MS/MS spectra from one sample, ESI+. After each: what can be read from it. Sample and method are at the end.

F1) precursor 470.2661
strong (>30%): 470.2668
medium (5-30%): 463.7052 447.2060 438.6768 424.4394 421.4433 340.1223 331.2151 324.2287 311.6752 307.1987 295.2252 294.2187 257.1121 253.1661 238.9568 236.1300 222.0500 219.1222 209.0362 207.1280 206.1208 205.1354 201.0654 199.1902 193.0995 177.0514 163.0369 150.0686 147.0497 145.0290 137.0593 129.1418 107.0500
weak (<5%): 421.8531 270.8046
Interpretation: Ion formula probably C26H36N3O5+. This scan alone may not settle the call. RT 2.6 min.
Annotated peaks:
470.2668 precursor
340.1223 C19H18NO5+ (C7H18N2 lost)
324.2287 C17H30N3O3+ (C9H6O2 lost)
294.2187 C16H28N3O2+ (C10H8O3 lost)
236.1300 C13H18NO3+
222.0500 C9H8N3O4+
206.1208 C12H16NO2+
205.1354 C12H17N2O+
201.0654 C11H9N2O2+
193.0995 C10H13N2O2+
177.0514 C5H9N2O5+
163.0369 C4H7N2O5+
145.0290 C9H5O2+
107.0500 C7H7O+

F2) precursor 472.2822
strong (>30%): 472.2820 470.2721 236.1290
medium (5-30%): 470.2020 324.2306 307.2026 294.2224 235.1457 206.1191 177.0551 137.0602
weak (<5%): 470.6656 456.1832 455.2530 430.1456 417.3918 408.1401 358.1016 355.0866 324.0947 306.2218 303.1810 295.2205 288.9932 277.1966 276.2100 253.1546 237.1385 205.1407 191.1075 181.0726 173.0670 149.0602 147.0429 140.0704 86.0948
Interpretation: Ion C26H38N3O5+, likely [M+H]+ of C26H37N3O5; structure open. Likely class: Phenols. This scan alone may not settle the call. RT 2.6 min.
Annotated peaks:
472.2820 precursor
455.2530 C26H35N2O5+ (NH3 lost)
307.2026 C17H27N2O3+ (C9H11NO2 lost)
295.2205 C20H27N2+ (C6H11NO5 lost)
277.1966 C21H25+ (C5H13N3O5 lost)
276.2100 C16H26N3O+ (C10H12O4 lost)
253.1546 C13H21N2O3+
237.1385 C16H17N2+
236.1290 C13H18NO3+
235.1457 C13H19N2O2+
206.1191 C12H16NO2+
191.1075 C12H15O2+
177.0551 C10H9O3+
149.0602 C9H9O2+
147.0429 C4H7N2O4+
140.0704 C7H10NO2+
137.0602 C8H9O2+

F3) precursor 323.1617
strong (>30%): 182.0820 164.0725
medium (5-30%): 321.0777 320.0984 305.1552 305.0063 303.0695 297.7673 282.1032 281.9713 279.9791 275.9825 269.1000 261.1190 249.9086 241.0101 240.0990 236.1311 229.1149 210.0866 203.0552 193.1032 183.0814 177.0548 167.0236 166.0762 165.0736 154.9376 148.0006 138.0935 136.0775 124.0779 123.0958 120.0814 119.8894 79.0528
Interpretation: Ion formula probably C16H23N2O5+. This scan alone may not settle the call. RT 2.6 min.
Annotated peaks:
305.1552 C16H21N2O4+ (H2O lost)
236.1311 C13H18NO3+ (C3H5NO2 lost)
193.1032 C15H13+ (CH10N2O5 lost)
183.0814 C13H11O+ (C3H12N2O4 lost)
182.0820 C9H12NO3+ (C7H11NO2 lost)
177.0548 C10H9O3+ (C6H14N2O2 lost)
164.0725 C9H10NO2+ (C7H13NO3 lost)
138.0935 C8H12NO+ (C8H11NO4 lost)
136.0775 C8H10NO+ (C8H13NO4 lost)
124.0779 C7H10NO+ (C9H13NO4 lost)
120.0814 C8H10N+

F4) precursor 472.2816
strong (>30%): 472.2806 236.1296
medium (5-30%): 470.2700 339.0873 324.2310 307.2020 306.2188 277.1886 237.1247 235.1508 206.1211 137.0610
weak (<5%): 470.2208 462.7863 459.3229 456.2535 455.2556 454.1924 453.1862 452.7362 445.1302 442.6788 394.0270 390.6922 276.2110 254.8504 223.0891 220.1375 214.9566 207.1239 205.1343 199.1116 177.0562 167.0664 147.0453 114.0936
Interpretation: Ion formula probably C26H38N3O5+. This scan alone may not settle the call. RT 2.6 min.
Annotated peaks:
472.2806 precursor
456.2535 C25H34N3O5+ (CH4 lost)
455.2556 C26H35N2O5+ (NH3 lost)
307.2020 C17H27N2O3+ (C9H11NO2 lost)
306.2188 C17H28N3O2+ (C9H10O3 lost)
276.2110 C16H26N3O+ (C10H12O4 lost)
237.1247 C12H17N2O3+
236.1296 C13H18NO3+
235.1508 C18H19+
223.0891 C14H11N2O+
206.1211 C12H16NO2+
205.1343 C12H17N2O+
177.0562 C10H9O3+
167.0664 C4H11N2O5+
147.0453 C9H7O2+
137.0610 C8H9O2+
114.0936 C6H12NO+

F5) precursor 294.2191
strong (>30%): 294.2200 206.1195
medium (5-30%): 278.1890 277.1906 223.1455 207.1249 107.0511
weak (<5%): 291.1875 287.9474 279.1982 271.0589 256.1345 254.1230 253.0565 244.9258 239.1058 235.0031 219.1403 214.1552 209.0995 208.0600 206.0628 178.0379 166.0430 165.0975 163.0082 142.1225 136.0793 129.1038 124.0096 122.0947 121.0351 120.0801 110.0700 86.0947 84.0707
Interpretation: Ion C16H28N3O2+, likely [M+H]+ of C16H27N3O2; structure open. This scan alone may not settle the call. RT 2.6 min.
Chance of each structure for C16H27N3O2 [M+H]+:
NCCCCNCCCNC(=O)CCc1ccc(O)cc1 (in silico) 14%
NCCCNCCCCNC(=O)CCc1ccc(O)cc1 (in silico) 4%
other 82%
Annotated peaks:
294.2200 precursor
278.1890 C15H24N3O2+ (CH4 lost)
277.1906 C16H25N2O2+ (NH3 lost)
223.1455 C12H19N2O2+ (C4H9N lost)
219.1403 C14H19O2+ (C2H9N3 lost)
214.1552 C10H20N3O2+ (C6H8 lost)
206.1195 C12H16NO2+ (C4H12N2 lost)
142.1225 C8H16NO+ (C8H12N2O lost)
129.1038 C6H13N2O+ (C10H15NO lost)
122.0947 C3H12N3O2+ (C13H16 lost)
120.0801 C8H10N+ (C8H18N2O2 lost)
107.0511 C7H7O+ (C9H21N3O lost)

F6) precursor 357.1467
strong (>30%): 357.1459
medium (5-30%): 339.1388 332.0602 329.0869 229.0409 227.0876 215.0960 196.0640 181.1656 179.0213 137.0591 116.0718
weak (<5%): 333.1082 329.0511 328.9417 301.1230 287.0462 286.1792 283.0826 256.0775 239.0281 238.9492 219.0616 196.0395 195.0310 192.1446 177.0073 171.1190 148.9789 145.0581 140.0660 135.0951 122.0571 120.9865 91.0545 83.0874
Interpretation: Ion formula probably C19H21N2O5+. This scan alone may not settle the call. RT 2.7 min.
Annotated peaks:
357.1459 precursor
339.1388 C19H19N2O4+ (H2O lost)
301.1230 C16H17N2O4+ (C3H4O lost)
256.0775 C18H10NO+ (CH11NO4 lost)
227.0876 C18H11+ (CH10N2O5 lost)
195.0310 C9H7O5+ (C10H14N2 lost)
171.1190 C13H15+ (C6H6N2O5 lost)
137.0591 C8H9O2+
116.0718 C5H10NO2+
91.0545 C7H7+
83.0874 C6H11+

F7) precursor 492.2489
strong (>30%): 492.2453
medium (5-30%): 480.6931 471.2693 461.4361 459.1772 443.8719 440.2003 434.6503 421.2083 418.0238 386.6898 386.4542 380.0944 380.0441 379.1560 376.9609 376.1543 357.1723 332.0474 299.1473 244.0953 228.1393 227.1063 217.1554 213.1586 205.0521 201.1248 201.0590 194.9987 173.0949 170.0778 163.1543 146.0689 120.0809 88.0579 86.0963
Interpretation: Ion C26H35N3NaO5+, likely [M+Na]+ of C26H35N3O5; structure open. Another ion of the same compound would help confirm this. RT 2.8 min.
Annotated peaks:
492.2453 precursor
213.1586 C9H22N2NaO2+
205.0521 C11H9O4+
170.0778 C3H12N3O5+
146.0689 C6H9N3Na+
86.0963 C5H12N+

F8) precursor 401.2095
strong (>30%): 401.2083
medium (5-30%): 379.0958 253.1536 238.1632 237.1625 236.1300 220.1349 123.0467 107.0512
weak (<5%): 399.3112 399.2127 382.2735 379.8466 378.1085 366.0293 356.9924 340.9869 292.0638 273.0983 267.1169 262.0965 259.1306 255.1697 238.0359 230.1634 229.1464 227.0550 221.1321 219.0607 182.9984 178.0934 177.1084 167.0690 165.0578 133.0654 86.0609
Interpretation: Ion C22H29N2O5+, likely [M+H]+ of C22H28N2O5; structure open. Likely class: Phenols. This scan alone may not settle the call. RT 2.8 min.
Chance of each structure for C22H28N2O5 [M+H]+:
O=C(CCc1ccc(O)cc1)NCCCCNC(=O)CCc1ccc(O)c(O)c1 (in silico) 20%
other 80%
Annotated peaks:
401.2083 precursor
259.1306 C11H19N2O5+ (C11H10 lost)
255.1697 C13H23N2O3+ (C9H6O2 lost)
253.1536 C13H21N2O3+ (C9H8O2 lost)
237.1625 C13H21N2O2+ (C9H8O3 lost)
236.1300 C13H18NO3+ (C9H11NO2 lost)
229.1464 C12H21O4+ (C10H8N2O lost)
220.1349 C13H18NO2+ (C9H11NO3 lost)
167.0690 C4H11N2O5+
133.0654 C9H9O+
123.0467 C7H7O2+
107.0512 C7H7O+
86.0609 C4H8NO+

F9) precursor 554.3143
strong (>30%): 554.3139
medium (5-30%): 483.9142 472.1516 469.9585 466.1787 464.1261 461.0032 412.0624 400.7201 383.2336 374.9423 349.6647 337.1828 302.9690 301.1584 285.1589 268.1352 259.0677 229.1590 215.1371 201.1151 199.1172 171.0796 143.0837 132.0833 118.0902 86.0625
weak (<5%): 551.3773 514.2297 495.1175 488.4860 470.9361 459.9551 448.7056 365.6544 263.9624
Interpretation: By mass alone: 86.0625 C4H8NO+. Formula: undetermined. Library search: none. RT 2.8 min.

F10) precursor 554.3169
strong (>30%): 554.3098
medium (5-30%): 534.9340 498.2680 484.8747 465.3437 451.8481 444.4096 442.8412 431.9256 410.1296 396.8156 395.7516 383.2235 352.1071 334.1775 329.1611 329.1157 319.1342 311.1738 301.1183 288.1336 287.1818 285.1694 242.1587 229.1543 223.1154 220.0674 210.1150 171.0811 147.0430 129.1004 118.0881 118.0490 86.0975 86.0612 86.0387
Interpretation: By mass alone: 118.0881 C5H12NO2+, 118.0490 C4H8NO3+, 86.0975 C5H12N+, 86.0612 C4H8NO+. Often a marker: 86.0975 (leucine or isoleucine immonium); isomers are possible. Formula: undetermined. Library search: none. RT 2.8 min.

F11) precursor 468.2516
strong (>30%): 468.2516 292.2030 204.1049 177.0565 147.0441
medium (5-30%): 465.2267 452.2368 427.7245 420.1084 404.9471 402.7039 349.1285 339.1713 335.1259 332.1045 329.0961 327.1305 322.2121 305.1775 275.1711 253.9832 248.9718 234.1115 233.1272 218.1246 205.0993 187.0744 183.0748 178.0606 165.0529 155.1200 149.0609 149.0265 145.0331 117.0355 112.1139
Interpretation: Tentatively COc1cc(C=CC(=O)NCCCCNCCCNC(=O)C=Cc2ccc(O)cc2)ccc1O or a related isomer (C26H33N3O5, [M+H]+). RT 2.8 min.
Chance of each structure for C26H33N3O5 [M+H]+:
COc1cc(C=CC(=O)NCCCCNCCCNC(=O)C=Cc2ccc(O)cc2)ccc1O 18%
COc1cc(C=CC(=O)N(CCCCN)CCCNC(=O)C=Cc2ccc(O)cc2)ccc1O 14%
COc1cc(C=CC(=O)NCCCNCCCCNC(=O)C=Cc2ccc(O)cc2)ccc1O 11%
COc1cc(C=CC(=O)NCCCN(CCCCN)C(=O)C=Cc2ccc(O)cc2)ccc1O 8%
COc1cc(C=CC(=O)N(CCCN)CCCCNC(=O)C=Cc2ccc(O)cc2)ccc1O 7%
other 42%
Annotated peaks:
468.2516 precursor
339.1713 C20H23N2O3+ (C6H11NO2 lost)
322.2121 C17H28N3O3+ (C9H6O2 lost)
305.1775 C18H25O4+ (C8H9N3O lost)
292.2030 C16H26N3O2+ (C10H8O3 lost)
205.0993 C11H13N2O2+
204.1049 C12H14NO2+
187.0744 C7H11N2O4+
177.0565 C10H9O3+
165.0529 C4H9N2O5+
155.1200 C8H15N2O+
149.0609 C9H9O2+
147.0441 C9H7O2+
117.0355 C8H5O+
112.1139 C7H14N+

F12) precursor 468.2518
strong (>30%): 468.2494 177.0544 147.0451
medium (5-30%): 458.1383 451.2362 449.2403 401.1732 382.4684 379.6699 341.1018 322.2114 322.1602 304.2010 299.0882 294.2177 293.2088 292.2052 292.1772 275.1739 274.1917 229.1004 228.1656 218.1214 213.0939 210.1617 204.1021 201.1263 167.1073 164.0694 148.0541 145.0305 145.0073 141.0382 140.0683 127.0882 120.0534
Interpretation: Tentatively COc1cc(C=CC(=O)NCCCCNCCCNC(=O)C=Cc2ccc(O)cc2)ccc1O or a related isomer (C26H33N3O5, [M+H]+). RT 2.9 min.
Chance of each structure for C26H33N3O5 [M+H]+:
COc1cc(C=CC(=O)N(CCCN)CCCCNC(=O)C=Cc2ccc(O)cc2)ccc1O 9%
COc1cc(C=CC(=O)NCCCCN(CCCN)C(=O)C=Cc2ccc(O)cc2)ccc1O 9%
COc1cc(C=CC(=O)NCCCCNCCCNC(=O)C=Cc2ccc(O)cc2)ccc1O 8%
COc1cc(C=CC(=O)NCCCNCCCCNC(=O)C=Cc2ccc(O)cc2)ccc1O 5%
COc1cc(C=CC(=O)NCCCN(CCCCN)C(=O)C=Cc2ccc(O)cc2)ccc1O 5%
other 64%
Annotated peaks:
468.2494 precursor
322.2114 C17H28N3O3+ (C9H6O2 lost)
294.2177 C16H28N3O2+ (C10H6O3 lost)
274.1917 C16H24N3O+ (C10H10O4 lost)
218.1214 C13H16NO2+
213.0939 C14H13O2+
210.1617 C11H20N3O+
204.1021 C12H14NO2+
201.1263 C9H17N2O3+
167.1073 C10H15O2+
147.0451 C9H7O2+
145.0305 C9H5O2+
127.0882 C6H11N2O+

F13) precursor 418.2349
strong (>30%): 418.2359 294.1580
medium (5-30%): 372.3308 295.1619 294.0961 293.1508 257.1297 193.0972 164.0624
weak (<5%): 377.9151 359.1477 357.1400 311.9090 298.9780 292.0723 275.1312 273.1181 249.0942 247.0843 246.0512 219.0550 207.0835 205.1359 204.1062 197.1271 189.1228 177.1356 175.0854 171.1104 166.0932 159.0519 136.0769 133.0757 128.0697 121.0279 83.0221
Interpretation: Ion formula probably C23H28N7O+. This scan alone may not settle the call. RT 2.9 min.
Chance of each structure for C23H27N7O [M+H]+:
O=C1NCC2(CCCC2)n2c1cc1cnc(Nc3ccc(N4CCCCC4)cn3)nc12 13%
[C-]#[N+]c1c(C2CCNCC2)cc(Nc2cc(C)[nH]n2)nc1NCCOc1ccccc1 5%
other 82%
Annotated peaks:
418.2359 precursor
293.1508 C16H17N6+ (C7H11NO lost)
275.1312 C17H15N4+ (C6H13N3O lost)

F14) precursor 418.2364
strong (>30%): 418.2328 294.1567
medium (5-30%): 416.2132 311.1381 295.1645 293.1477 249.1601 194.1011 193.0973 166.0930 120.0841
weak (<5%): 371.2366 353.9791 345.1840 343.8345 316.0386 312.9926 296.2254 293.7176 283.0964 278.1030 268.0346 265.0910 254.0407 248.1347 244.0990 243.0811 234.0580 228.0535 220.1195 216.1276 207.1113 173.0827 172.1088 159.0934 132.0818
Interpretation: Ion formula probably C23H28N7O+. This scan alone may not settle the call. RT 2.9 min.

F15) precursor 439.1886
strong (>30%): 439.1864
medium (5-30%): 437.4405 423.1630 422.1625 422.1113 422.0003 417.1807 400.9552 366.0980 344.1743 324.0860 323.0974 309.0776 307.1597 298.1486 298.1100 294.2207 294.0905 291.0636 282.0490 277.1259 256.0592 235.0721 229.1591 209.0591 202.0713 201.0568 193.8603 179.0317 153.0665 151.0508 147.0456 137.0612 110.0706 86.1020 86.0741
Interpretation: Ion formula probably C24H27N2O6+. This scan alone may not settle the call. RT 2.9 min.
Annotated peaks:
439.1864 precursor
423.1630 C23H23N2O6+ (CH4 lost)
422.1625 C24H24NO6+ (NH3 lost)
366.0980 C20H16NO6+ (C4H11N lost)
324.0860 C18H14NO5+ (C6H13NO lost)
309.0776 C18H13O5+ (C6H14N2O lost)
298.1100 C17H16NO4+ (C7H11NO2 lost)
291.0636 C13H11N2O6+ (C11H16 lost)
277.1259 C19H17O2+ (C5H10N2O4 lost)
235.0721 C11H11N2O4+
229.1591 C16H21O+
202.0713 C8H12NO5+
201.0568 C12H9O3+
179.0317 C4H7N2O6+
153.0665 C7H9N2O2+
151.0508 C7H7N2O2+
147.0456 C9H7O2+
137.0612 C8H9O2+

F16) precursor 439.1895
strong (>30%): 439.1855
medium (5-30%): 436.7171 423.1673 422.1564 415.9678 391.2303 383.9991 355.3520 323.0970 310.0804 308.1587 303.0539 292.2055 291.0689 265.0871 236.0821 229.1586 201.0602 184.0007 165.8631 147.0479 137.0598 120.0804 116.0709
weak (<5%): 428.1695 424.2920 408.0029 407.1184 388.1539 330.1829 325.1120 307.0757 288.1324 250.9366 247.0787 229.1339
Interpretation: Ion formula probably C24H27N2O6+. This scan alone may not settle the call. RT 2.9 min.

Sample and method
Organism: Homo sapiens
Instrument: impact
Sample: method: C18 reverse phase, ESI positive, Maxis Impact HD; material: feces; clinical group: healthy; time: day 2; extract: ethanol-water (9:1)
Project: Malawi Legume Study
MassIVE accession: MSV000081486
